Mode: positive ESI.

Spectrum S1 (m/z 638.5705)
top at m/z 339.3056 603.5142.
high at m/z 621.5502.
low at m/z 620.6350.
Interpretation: Best ion formula, uncertain: C39H76NO5+. It comes off at 23.3 min.

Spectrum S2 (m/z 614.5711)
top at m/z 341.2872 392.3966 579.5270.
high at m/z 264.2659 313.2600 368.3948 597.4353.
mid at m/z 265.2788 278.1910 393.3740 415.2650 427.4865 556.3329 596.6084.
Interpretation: Best ion formula, uncertain: C37H76NO5+. It comes off at 24.2 min.

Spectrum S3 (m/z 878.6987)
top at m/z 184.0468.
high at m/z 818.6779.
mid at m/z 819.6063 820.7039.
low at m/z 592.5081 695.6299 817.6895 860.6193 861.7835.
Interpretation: Neutral losses: C2H4O2 to 818.6779. Best ion formula, uncertain: C52H97NO7P+. A better scan would help confirm this. It comes off at 24.0 min.

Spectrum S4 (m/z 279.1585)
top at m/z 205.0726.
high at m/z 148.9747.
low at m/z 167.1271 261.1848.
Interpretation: Ion formula C16H23O4+; adduct and structure open. A better scan would help confirm this. Some main peaks are unassigned, so the spectrum may be mixed. It comes off at 24.1 min.

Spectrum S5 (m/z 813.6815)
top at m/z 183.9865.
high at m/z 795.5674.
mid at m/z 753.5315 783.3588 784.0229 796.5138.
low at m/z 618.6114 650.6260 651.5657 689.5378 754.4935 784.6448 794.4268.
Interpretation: Best ion formula, uncertain: C47H94N2O6P+. A better scan would help confirm this. It comes off at 23.8 min.

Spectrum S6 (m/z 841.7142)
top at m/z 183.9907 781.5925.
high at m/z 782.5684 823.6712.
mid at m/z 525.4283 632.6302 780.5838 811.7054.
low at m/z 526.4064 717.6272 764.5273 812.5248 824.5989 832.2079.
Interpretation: Neutral losses: CH2O to 811.7054. Ion formula C49H98N2O6P+; adduct and structure open. A better scan would help confirm this. Some main peaks are unassigned, so the spectrum may be mixed. It comes off at 24.2 min.

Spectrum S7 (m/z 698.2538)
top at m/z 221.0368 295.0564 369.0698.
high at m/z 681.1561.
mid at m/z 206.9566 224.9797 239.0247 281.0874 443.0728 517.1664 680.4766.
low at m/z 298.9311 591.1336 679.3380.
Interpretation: Likely siloxane background ion. A better scan would help confirm this. Confidence 0.93. It comes off at 23.1 min.

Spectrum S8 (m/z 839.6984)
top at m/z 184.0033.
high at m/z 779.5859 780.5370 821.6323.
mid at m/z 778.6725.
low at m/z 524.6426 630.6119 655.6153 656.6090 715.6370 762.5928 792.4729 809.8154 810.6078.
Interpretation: Best ion formula, uncertain: C49H96N2O6P+. A better scan would help confirm this. It comes off at 23.3 min.

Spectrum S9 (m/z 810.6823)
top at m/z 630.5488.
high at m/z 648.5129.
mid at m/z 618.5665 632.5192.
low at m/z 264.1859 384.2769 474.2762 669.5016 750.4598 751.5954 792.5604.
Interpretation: Ion formula C48H92NO8+; adduct and structure open. A better scan would help confirm this. It comes off at 24.1 min.

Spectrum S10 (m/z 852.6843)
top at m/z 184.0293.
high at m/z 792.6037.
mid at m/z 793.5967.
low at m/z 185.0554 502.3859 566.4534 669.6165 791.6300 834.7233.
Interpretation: Best ion formula, uncertain: C50H95NO7P+. A better scan would help confirm this. Confidence 0.69. It comes off at 23.9 min.

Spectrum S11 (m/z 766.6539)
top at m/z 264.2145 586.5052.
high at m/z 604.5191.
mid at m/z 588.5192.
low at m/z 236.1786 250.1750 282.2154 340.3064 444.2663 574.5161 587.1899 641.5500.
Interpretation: Likely formula C46H89NO8 ([M+H-H2O]+, ion C46H88NO7+). A better scan would help confirm this. Confidence 0.92. It comes off at 23.5 min.

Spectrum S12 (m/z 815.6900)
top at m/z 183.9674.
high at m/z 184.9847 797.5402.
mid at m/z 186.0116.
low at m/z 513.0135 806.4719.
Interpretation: Best ion formula, uncertain: C47H94N2O6P+. What was isolated is the M+2 isotope of that ion. It comes off at 23.2 min.

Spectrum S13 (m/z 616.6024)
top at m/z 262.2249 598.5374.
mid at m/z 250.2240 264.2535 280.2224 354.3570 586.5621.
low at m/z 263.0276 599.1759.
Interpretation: Ion formula C41H78NO2+; adduct and structure open. A better scan would help confirm this. Some main peaks are unassigned, so the spectrum may be mixed. It comes off at 24.1 min.

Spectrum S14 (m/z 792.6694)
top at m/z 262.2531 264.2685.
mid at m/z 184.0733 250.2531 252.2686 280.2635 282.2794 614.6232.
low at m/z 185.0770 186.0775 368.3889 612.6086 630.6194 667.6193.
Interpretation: Fragment formulas: 264.2685 C18H34N+, 262.2531 C18H32N+. A weak lead: HexCer 42:2;O2, C48H91NO8, [M+H-H2O]+. Confidence 0.61. It comes off at 23.6 min.

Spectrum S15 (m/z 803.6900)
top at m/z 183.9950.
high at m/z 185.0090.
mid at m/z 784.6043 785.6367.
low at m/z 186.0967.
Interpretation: Best ion formula, uncertain: C46H94N2O6P+. What was isolated is the M+2 isotope of that ion. It comes off at 23.8 min.

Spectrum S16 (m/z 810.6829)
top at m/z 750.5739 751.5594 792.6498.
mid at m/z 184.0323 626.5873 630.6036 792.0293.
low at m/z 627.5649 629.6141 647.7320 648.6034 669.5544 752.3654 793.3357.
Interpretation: Best ion formula, uncertain: C48H92NO8+. A better scan would help confirm this. Some main peaks are unassigned, so the spectrum may be mixed. It comes off at 23.5 min.

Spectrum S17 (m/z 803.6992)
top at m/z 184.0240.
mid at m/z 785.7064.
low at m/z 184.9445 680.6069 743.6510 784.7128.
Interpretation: Best ion formula, uncertain: C46H96N2O6P+. A better scan would help confirm this. It comes off at 24.1 min.

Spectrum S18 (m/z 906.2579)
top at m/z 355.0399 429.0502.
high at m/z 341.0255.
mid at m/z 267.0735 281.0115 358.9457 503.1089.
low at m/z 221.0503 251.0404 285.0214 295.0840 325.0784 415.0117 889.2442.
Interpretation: Likely siloxane background ion. A better scan would help confirm this. Confidence 0.93. It comes off at 24.0 min.

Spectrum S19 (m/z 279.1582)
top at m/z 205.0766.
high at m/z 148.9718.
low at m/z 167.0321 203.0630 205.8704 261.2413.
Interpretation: Ion formula C16H23O4+; adduct and structure open. A better scan would help confirm this. Some main peaks are unassigned, so the spectrum may be mixed. It comes off at 23.5 min.

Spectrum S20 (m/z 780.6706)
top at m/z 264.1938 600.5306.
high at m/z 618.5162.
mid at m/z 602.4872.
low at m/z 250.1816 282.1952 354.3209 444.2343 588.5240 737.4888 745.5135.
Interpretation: Likely formula C47H91NO8 ([M+H-H2O]+, ion C47H90NO7+). Class: Sphingolipids. A better scan would help confirm this. Confidence 0.92. It comes off at 23.9 min.

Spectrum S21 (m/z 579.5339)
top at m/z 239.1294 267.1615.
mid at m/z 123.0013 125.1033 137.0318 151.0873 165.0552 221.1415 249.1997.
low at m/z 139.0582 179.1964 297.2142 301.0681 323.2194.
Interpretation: Ion formula C37H71O4+; adduct and structure open. A better scan would help confirm this. It comes off at 24.1 min.

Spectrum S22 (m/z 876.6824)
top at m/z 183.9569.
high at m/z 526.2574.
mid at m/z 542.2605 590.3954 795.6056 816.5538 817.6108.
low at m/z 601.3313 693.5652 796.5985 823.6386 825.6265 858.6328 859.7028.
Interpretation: Best ion formula, uncertain: C52H95NO7P+. A better scan would help confirm this. It comes off at 23.7 min.

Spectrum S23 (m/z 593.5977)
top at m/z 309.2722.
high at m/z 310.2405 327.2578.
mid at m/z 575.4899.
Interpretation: Best ion formula, uncertain: C38H77N2O2+. A better scan would help confirm this. Some main peaks are unassigned, so the spectrum may be mixed. It comes off at 23.9 min.

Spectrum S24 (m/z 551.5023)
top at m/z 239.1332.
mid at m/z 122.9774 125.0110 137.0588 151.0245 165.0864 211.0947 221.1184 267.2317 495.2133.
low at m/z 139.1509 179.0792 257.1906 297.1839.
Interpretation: Ion formula C35H67O4+; adduct and structure open. A better scan would help confirm this. Some main peaks are unassigned, so the spectrum may be mixed. It comes off at 23.1 min.

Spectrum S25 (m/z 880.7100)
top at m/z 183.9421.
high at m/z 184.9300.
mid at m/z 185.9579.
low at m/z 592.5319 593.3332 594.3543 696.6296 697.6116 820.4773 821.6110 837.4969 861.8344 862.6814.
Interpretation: Best ion formula, uncertain: C52H99NO7P+. A better scan would help confirm this. Some main peaks are unassigned, so the spectrum may be mixed. It comes off at 23.9 min.

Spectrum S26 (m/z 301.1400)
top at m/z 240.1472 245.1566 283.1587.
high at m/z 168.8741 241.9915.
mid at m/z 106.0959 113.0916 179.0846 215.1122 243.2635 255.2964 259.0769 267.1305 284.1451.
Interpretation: Ion formula C16H22NaO4+; adduct and structure open. Another ion of the same compound would help confirm this. It comes off at 23.6 min.

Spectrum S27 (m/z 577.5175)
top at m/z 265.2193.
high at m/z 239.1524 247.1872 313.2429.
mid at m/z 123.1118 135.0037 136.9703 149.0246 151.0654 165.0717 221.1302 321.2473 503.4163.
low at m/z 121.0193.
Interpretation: Ion formula C37H69O4+; adduct and structure open. A better scan would help confirm this. Some main peaks are unassigned, so the spectrum may be mixed. It comes off at 23.2 min.

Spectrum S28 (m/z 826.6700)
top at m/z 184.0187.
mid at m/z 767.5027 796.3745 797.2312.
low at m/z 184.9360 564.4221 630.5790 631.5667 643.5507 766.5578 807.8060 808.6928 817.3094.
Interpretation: Best ion formula, uncertain: C48H93NO7P+. A better scan would help confirm this. Some main peaks are unassigned, so the spectrum may be mixed. It comes off at 23.1 min.

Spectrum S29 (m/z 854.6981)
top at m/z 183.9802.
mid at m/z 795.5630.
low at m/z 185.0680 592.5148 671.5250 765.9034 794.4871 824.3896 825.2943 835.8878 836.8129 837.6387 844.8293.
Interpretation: Best ion formula, uncertain: C50H97NO7P+. A better scan would help confirm this. Confidence 0.72. It comes off at 24.1 min.

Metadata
Species: Homo sapiens
MS platform: LTQ Velos ETD
Run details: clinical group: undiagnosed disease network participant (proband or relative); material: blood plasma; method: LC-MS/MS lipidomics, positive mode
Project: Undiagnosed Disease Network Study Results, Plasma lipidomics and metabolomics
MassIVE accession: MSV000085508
